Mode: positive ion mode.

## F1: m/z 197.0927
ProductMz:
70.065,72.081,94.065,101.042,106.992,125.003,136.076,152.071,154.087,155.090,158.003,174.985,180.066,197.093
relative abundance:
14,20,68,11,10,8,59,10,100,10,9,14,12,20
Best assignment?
Ion formula probably C9H13N2O3+. Retention time: 1.7 min.
Candidates for C9H9NO3 [M+NH4]+, with the chance of each: 4-Acetamidobenzoic acid, CC(=O)Nc1ccc(C(=O)O)cc1 0.47 | not listed 0.53
Annotated peaks: 197.093: precursor | 180.066: C9H10NO3+ | 154.087: C8H12NO2+ | 152.071: C8H10NO2+ | 136.076: C8H10NO+ | 94.065: C6H8N+ | 72.081: C4H10N+ | 70.065: C4H8N+

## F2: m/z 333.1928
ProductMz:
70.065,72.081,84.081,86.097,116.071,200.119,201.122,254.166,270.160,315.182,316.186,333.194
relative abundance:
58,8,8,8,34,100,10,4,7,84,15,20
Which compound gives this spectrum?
Precursor loses H2O to 315.182. Candidate ion formulas, none certain: C17H25N4O3+ (score 0.74, explains 75%). If right, neutral C17H24N4O3, [M+H]+. Assuming C17H25N4O3+: fragments: 315.182 C17H23N4O2+, 270.160 C16H20N3O+, 254.166 C16H20N3+, 200.119 C12H14N3+, 116.071 C5H10NO2+, 86.097 C5H12N+, 84.081 C5H10N+, 72.081 C4H10N+, 70.065 C4H8N+. Retention time: 1.7 min.

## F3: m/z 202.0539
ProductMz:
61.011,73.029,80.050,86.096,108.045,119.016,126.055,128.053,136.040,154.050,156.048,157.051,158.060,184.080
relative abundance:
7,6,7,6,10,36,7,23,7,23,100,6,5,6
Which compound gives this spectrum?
Ion C8H12NO3S+, likely [M+H]+ of C8H11NO3S; structure open. Retention time: 1.7 min.
Annotated peaks: 156.048: C7H10NOS+ | 154.050: C7H8NO3+ | 136.040: C7H6NO2+ | 128.053: C6H10NS+ | 126.055: C6H8NO2+ | 119.016: C4H7O2S+ | 108.045: C6H6NO+ | 86.096: C5H12N+ | 80.050: C5H6N+ | 73.029: C3H5O2+ | 61.011: C2H5S+

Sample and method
Sample origin: Homo sapiens
Instrument: Q Exactive
Study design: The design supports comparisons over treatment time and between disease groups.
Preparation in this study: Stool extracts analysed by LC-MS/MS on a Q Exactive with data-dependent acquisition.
Time: week 2
Clinical group: ulcerative colitis
Material: feces
Data set: Untargeted Metabolomics Samples UCSD
Accession: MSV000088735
